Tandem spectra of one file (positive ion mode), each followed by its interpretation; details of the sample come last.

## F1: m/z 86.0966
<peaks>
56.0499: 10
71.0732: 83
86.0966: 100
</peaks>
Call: Best ion formula, uncertain: C5H12N+. May be an in-source fragment. Elutes at 13.6 min.
Peaks: m/z 86.0966 C5H12N+ (precursor); m/z 56.0499 C3H6N+ (C2H6 lost)

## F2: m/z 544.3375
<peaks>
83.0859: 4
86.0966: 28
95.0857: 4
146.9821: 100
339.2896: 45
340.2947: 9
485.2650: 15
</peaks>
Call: Probably LPC 18:1, C26H52NO7P, as [M+Na]+. Elutes at 13.7 min.
Peaks: m/z 485.2650 C23H43NaO7P+ (C3H9N lost); m/z 339.2896 C21H39O3+; m/z 146.9821 C2H5NaO4P+; m/z 95.0857 C7H11+; m/z 86.0966 C5H12N+; m/z 83.0859 C6H11+

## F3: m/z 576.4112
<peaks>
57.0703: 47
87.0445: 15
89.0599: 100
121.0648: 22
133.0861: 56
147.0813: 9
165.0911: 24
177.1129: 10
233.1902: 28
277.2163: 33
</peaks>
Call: Tentatively Anapoe-X-114, CC(C)(C)CC(C)(C)c1ccc(OCCOCCOCCOCCOCCOCCOCCOCCO)cc1 (C30H54O9, [M+NH4]+). Elutes at 13.2 min.
Structure candidates for C30H54O9 [M+NH4]+, most likely first: 0.52 Anapoe-X-114, CC(C)(C)CC(C)(C)c1ccc(OCCOCCOCCOCCOCCOCCOCCOCCO)cc1; 0.11 CCCCCCCCc1ccc(OCCOCCOCCOCCOCCOCCOCCOCCO)cc1; 0.37 none of these
Peaks: m/z 277.2163 C18H29O2+; m/z 233.1902 C16H25O+; m/z 177.1129 C8H17O4+; m/z 165.0911 C10H13O2+; m/z 147.0813 C10H11O+; m/z 133.0861 C6H13O3+; m/z 121.0648 C8H9O+; m/z 89.0599 C4H9O2+; m/z 87.0445 C4H7O2+; m/z 57.0703 C4H9+

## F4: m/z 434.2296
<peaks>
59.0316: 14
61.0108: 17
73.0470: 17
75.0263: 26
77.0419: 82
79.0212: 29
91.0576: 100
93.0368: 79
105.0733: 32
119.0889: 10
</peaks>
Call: Formula candidates: C23H36N3OS2+, score 0.16. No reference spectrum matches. Elutes at 13.7 min.

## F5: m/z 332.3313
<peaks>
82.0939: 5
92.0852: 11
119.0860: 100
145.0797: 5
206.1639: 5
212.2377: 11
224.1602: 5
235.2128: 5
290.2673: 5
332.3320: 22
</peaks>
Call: The ion is C23H42N+. Likely class: Benzene and substituted derivatives. A better scan would help confirm this. Elutes at 15.5 min.
Structure candidates for C23H42N [M]+, most likely first: 0.30 dodecyl-[(4-ethylphenyl)methyl]-dimethylazanium, CCCCCCCCCCCC[N+](C)(C)Cc1ccc(CC)cc1; 0.05 dodecyl-[(3-ethylphenyl)methyl]-dimethylazanium, CCCCCCCCCCCC[N+](C)(C)Cc1cccc(CC)c1; 0.04 dodecyl-[(2-ethylphenyl)methyl]-dimethylazanium, CCCCCCCCCCCC[N+](C)(C)Cc1ccccc1CC; 0.61 none of these
Peaks: m/z 332.3320 C23H42N+ (precursor); m/z 212.2377 C14H30N+; m/z 119.0860 C9H11+

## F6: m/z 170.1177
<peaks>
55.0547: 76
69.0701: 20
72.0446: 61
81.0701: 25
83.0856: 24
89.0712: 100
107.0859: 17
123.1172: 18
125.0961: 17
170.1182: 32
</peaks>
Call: The ion is C9H16NO2+. Elutes at 13.1 min.
Peaks: m/z 170.1182 C9H16NO2+ (precursor); m/z 125.0961 C8H13O+ (CH3NO lost); m/z 107.0859 C8H11+ (CH5NO2 lost); m/z 83.0856 C6H11+ (C3H5NO2 lost); m/z 81.0701 C6H9+ (C3H7NO2 lost); m/z 72.0446 C3H6NO+ (C6H10O lost); m/z 69.0701 C5H9+; m/z 55.0547 C4H7+

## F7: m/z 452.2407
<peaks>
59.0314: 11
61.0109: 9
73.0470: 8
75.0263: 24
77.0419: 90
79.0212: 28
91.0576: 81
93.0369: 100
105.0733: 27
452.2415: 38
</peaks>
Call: Formula candidates: C23H38N3O2S2+, score 0.60. If right, neutral C23H37N3O2S2, [M+H]+. If C23H38N3O2S2+: assigned ions: 105.0733 C5H13S+, 93.0369 C3H9OS+, 91.0576 C4H11S+, 79.0212 C2H7OS+, 77.0419 C3H9S+, 75.0263 C3H7S+, 61.0109 C2H5S+. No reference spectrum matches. Elutes at 15.5 min.

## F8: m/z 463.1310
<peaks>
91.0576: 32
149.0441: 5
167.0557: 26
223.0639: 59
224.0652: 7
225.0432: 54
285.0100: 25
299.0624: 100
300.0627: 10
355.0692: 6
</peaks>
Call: Best ion formula, uncertain: C23H22F3N2O3S+. Likely class: Organooxygen compounds. Elutes at 14.7 min.
Peaks: m/z 355.0692 C19H10F3N2O2+; m/z 299.0624 C16H9F2N2O2+; m/z 149.0441 C6H10FOS+; m/z 91.0576 C4H11S+

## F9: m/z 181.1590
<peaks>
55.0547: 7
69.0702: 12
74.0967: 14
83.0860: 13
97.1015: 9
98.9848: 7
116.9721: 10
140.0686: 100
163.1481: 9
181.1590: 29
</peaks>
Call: The ion is C12H21O+. Some main peaks are unassigned, so the spectrum may be mixed. Elutes at 13.6 min.

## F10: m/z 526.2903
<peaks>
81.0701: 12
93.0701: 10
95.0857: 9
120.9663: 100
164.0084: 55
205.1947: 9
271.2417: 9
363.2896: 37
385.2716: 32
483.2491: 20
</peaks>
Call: The ion is C25H46NNaO7P+. Likely class: Glycerophospholipids. Elutes at 13.5 min.
Peaks: m/z 483.2491 C23H41NaO7P+ (C2H5N lost); m/z 385.2716 C23H38NaO3+; m/z 363.2896 C23H39O3+; m/z 271.2417 C20H31+; m/z 205.1947 C15H25+; m/z 164.0084 C2H8NNaO4P+; m/z 95.0857 C7H11+; m/z 93.0701 C7H9+; m/z 81.0701 C6H9+

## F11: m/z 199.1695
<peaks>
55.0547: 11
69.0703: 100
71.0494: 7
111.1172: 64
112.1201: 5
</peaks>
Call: Likely formula C12H22O2 ([M+H]+, ion C12H23O2+). Elutes at 15.0 min.
Peaks: m/z 111.1172 C8H15+ (C4H8O2 lost); m/z 71.0494 C4H7O+; m/z 69.0703 C5H9+; m/z 55.0547 C4H7+

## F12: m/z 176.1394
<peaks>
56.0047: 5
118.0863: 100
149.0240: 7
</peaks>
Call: Likely formula C7H17N3O2 ([M+H]+, ion C7H18N3O2+). Elutes at 14.1 min.
Peaks: m/z 118.0863 C5H12NO2+ (C2H6N2 lost)

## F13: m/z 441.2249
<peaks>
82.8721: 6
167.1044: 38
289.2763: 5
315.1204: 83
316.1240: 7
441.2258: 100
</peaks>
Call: Formula candidates: C24H34NaO6+, score 0.23. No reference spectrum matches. Elutes at 14.2 min.

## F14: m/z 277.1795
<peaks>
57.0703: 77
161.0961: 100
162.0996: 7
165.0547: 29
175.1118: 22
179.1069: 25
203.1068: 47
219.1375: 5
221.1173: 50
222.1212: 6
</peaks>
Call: Likely formula C17H24O3 ([M+H]+, ion C17H25O3+). Elutes at 14.2 min.
Peaks: m/z 221.1173 C13H17O3+ (C4H8 lost); m/z 219.1375 C14H19O2+ (C3H6O lost); m/z 203.1068 C13H15O2+ (C4H10O lost); m/z 179.1069 C11H15O2+ (C6H10O lost); m/z 175.1118 C12H15O+; m/z 165.0547 C9H9O3+; m/z 161.0961 C11H13O+; m/z 57.0703 C4H9+

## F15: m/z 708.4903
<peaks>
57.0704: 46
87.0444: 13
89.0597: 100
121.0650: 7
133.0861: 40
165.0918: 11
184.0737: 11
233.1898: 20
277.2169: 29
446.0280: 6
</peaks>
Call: Tentatively Octoxynol-11, CC(C)(C)CC(C)(C)c1ccc(OCCOCCOCCOCCOCCOCCOCCOCCOCCOCCOCCO)cc1 (C36H66O12, [M+NH4]+). Elutes at 13.3 min.
Structure candidates for C36H66O12 [M+NH4]+, most likely first: 0.63 Octoxynol-11, CC(C)(C)CC(C)(C)c1ccc(OCCOCCOCCOCCOCCOCCOCCOCCOCCOCCOCCO)cc1; 0.05 CCCCCCCCc1ccc(OCCOCCOCCOCCOCCOCCOCCOCCOCCOCCOCCO)cc1; 0.32 none of these
Peaks: m/z 277.2169 C18H29O2+; m/z 233.1898 C16H25O+; m/z 184.0737 C9H12O4+•; m/z 165.0918 C10H13O2+; m/z 133.0861 C6H13O3+; m/z 121.0650 C8H9O+; m/z 89.0597 C4H9O2+; m/z 87.0444 C4H7O2+; m/z 57.0704 C4H9+

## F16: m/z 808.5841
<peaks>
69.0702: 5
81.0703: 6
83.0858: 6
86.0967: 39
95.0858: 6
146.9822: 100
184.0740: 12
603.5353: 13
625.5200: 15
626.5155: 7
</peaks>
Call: Likely formula C44H84NO8P ([M+Na]+, ion C44H84NNaO8P+). Likely class: Glycerophospholipids. Elutes at 15.3 min.
Peaks: m/z 146.9822 C2H5NaO4P+; m/z 95.0858 C7H11+; m/z 86.0967 C5H12N+; m/z 83.0858 C6H11+; m/z 81.0703 C6H9+; m/z 69.0702 C5H9+

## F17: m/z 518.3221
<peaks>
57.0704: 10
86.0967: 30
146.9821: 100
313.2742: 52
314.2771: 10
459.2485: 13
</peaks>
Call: Probably LPC 16:0, C24H50NO7P, as [M+Na]+. Elutes at 13.5 min.
Peaks: m/z 459.2485 C21H41NaO7P+ (C3H9N lost); m/z 313.2742 C19H37O3+; m/z 146.9821 C2H5NaO4P+; m/z 86.0967 C5H12N+; m/z 57.0704 C4H9+

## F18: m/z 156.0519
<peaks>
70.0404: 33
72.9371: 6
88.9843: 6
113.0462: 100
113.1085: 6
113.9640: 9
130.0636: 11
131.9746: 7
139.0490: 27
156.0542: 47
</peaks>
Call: Best ion formula, uncertain: C4H6N5O2+. This spectrum alone may not be enough to confirm it. Elutes at 15.1 min.
Structure candidates for C4H5N5O2 [M+H]+, most likely first: 0.24 2,4-diamino-5-nitroso-1H-pyrimidin-6-one, Nc1nc(N)c(N=O)c(=O)[nH]1; 0.07 O=C1NC(=O)N2NC=NC2N1; 0.69 none of these

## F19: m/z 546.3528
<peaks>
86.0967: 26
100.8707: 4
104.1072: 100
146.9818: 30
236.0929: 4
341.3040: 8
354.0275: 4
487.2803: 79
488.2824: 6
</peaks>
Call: Likely formula C26H54NO7P ([M+Na]+, ion C26H54NNaO7P+). Likely class: Glycerophospholipids. Elutes at 14.9 min.
Peaks: m/z 487.2803 C23H45NaO7P+ (C3H9N lost); m/z 146.9818 C2H5NaO4P+; m/z 104.1072 C5H14NO+; m/z 86.0967 C5H12N+

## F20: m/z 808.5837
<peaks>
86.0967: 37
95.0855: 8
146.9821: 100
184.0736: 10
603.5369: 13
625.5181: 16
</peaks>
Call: Likely formula C44H84NO8P ([M+Na]+, ion C44H84NNaO8P+). Likely class: Glycerophospholipids. Elutes at 13.9 min.
Peaks: m/z 603.5369 C39H71O4+; m/z 146.9821 C2H5NaO4P+; m/z 95.0855 C7H11+; m/z 86.0967 C5H12N+

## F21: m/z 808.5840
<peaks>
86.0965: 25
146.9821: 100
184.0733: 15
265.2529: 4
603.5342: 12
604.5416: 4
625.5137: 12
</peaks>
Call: Likely formula C44H84NO8P ([M+Na]+, ion C44H84NNaO8P+). Likely class: Glycerophospholipids. Elutes at 13.5 min.
Peaks: m/z 265.2529 C18H33O+; m/z 146.9821 C2H5NaO4P+; m/z 86.0965 C5H12N+

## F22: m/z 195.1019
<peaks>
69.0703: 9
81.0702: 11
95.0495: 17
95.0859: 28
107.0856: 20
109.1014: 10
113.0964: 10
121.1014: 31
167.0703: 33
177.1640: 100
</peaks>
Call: Likely formula C11H14O3 ([M+H]+, ion C11H15O3+). Elutes at 14.4 min.
Peaks: m/z 167.0703 C9H11O3+ (C2H4 lost); m/z 121.1014 C9H13+ (C2H2O3 lost); m/z 113.0964 C7H13O+ (C4H2O2 lost); m/z 109.1014 C8H13+ (C3H2O3 lost); m/z 107.0856 C8H11+ (C3H4O3 lost); m/z 95.0859 C7H11+; m/z 95.0495 C6H7O+; m/z 81.0702 C6H9+; m/z 69.0703 C5H9+

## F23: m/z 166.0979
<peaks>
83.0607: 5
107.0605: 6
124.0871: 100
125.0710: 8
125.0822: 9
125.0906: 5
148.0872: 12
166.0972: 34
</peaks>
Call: Likely formula C8H11N3O ([M+H]+, ion C8H12N3O+). Elutes at 15.2 min.
Structure candidates for C8H11N3O [M+H]+, most likely first: 0.09 N-(2,5-dimethylpyrimidin-4-yl)acetamide, CC(=O)Nc1nc(C)ncc1C (in silico); 0.04 CC(=O)Nc1cnc(C)nc1C (in silico); 0.04 CC(=O)Nc1nc(C)cnc1C (in silico); 0.83 none of these
Peaks: m/z 166.0972 C8H12N3O+ (precursor); m/z 148.0872 C8H10N3+ (H2O lost); m/z 125.0710 C6H9N2O+ (C2H3N lost); m/z 124.0871 C6H10N3+ (C2H2O lost); m/z 107.0605 C6H7N2+ (C2H5NO lost); m/z 83.0607 C4H7N2+ (C4H5NO lost)

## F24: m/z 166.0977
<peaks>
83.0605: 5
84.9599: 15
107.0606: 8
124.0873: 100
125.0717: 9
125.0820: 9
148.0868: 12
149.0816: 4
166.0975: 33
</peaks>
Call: Likely formula C8H11N3O ([M+H]+, ion C8H12N3O+). Elutes at 13.9 min.
Structure candidates for C8H11N3O [M+H]+, most likely first: 0.09 N-(2,5-dimethylpyrimidin-4-yl)acetamide, CC(=O)Nc1nc(C)ncc1C (in silico); 0.04 CC(=O)Nc1cnc(C)nc1C (in silico); 0.04 CC(=O)Nc1nc(C)cnc1C (in silico); 0.83 none of these
Peaks: m/z 166.0975 C8H12N3O+ (precursor); m/z 148.0868 C8H10N3+ (H2O lost); m/z 125.0717 C6H9N2O+ (C2H3N lost); m/z 124.0873 C6H10N3+ (C2H2O lost); m/z 107.0606 C6H7N2+ (C2H5NO lost); m/z 83.0605 C4H7N2+ (C4H5NO lost)

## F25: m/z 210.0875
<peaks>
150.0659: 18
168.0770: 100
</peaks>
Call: Likely formula C9H11N3O3 ([M+H]+, ion C9H12N3O3+). Elutes at 14.0 min.
Peaks: m/z 168.0770 C7H10N3O2+ (C2H2O lost); m/z 150.0659 C7H8N3O+ (C2H4O2 lost)

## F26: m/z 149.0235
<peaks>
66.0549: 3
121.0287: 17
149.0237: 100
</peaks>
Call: The ion is C8H5O3+. A better scan would help confirm this. Elutes at 14.6 min.
Peaks: m/z 149.0237 C8H5O3+ (precursor); m/z 121.0287 C7H5O2+ (CO lost)

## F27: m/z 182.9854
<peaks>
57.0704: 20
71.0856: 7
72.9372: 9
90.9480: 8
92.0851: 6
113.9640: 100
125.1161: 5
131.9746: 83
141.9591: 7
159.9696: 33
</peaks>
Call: Likely inorganic or metal-containing ion. Elutes at 14.9 min.

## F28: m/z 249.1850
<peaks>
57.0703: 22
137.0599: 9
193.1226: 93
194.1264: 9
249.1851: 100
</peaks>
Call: [M+H]+ of C16H24O2, probably 3',5'-Bis(tert-butyl)-4'-hydroxyacetophenone, CC(=O)c1cc(C(C)(C)C)c(O)c(C(C)(C)C)c1. Elutes at 14.1 min.
Structure candidates for C16H24O2 [M+H]+, most likely first: 0.76 3',5'-Bis(tert-butyl)-4'-hydroxyacetophenone, CC(=O)c1cc(C(C)(C)C)c(O)c(C(C)(C)C)c1; 0.03 1-(3,5-ditert-butyl-2-hydroxyphenyl)ethanone, CC(=O)c1cc(C(C)(C)C)cc(C(C)(C)C)c1O; 0.03 7-tert-butyl-2,2,8-trimethyl-3,4-dihydrochromen-6-ol, Cc1c2c(cc(O)c1C(C)(C)C)CCC(C)(C)O2; 0.18 none of these
Peaks: m/z 249.1851 C16H25O2+ (precursor); m/z 193.1226 C12H17O2+ from *c1cc(C(C)=O)cc(C(C)(C)C)c1O; m/z 137.0599 C8H9O2+; m/z 57.0703 C4H9+ from *C(C)(C)C

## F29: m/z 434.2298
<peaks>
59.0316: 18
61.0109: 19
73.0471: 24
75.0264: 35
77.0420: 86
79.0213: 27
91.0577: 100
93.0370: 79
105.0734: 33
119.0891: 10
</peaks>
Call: Formula candidates: C23H36N3OS2+, score 0.09. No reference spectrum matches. Elutes at 15.1 min.

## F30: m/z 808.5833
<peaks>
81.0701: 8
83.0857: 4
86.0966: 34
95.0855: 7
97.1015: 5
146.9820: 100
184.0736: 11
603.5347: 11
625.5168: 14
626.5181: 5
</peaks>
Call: Likely formula C44H84NO8P ([M+Na]+, ion C44H84NNaO8P+). Likely class: Glycerophospholipids. Elutes at 14.8 min.
Peaks: m/z 146.9820 C2H5NaO4P+; m/z 97.1015 C7H13+; m/z 95.0855 C7H11+; m/z 86.0966 C5H12N+; m/z 83.0857 C6H11+; m/z 81.0701 C6H9+

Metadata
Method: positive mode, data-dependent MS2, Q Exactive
Run type: pooled QC
Dataset: Metabolomics Workbench ST000288 - GNPS - Metabolomic profiling of AML Cell Lines
Keywords: Metabolomics Workbench, ST000288, In vitro study
MassIVE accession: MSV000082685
